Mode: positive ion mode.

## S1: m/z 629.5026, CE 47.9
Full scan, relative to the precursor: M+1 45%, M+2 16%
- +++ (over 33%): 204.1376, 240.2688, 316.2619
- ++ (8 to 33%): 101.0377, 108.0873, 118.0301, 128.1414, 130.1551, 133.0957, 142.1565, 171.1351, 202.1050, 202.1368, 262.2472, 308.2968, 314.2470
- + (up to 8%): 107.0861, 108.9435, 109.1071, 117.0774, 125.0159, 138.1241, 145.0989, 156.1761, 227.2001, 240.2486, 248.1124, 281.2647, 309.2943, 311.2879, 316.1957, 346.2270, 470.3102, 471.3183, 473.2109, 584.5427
By mass alone: 133.0957 C5H13N2O2+, 128.1414 C8H18N+, 101.0377 C8H5+. No formula scored well. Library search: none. RT 10.9 min.

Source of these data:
Species: Homo sapiens
Mass spectrometer: Agilent 6550 QTOF
Sample: method: RPLC positive mode; material: follicular fluid; sample source: Follicular fluid; fertility status: Control
Study: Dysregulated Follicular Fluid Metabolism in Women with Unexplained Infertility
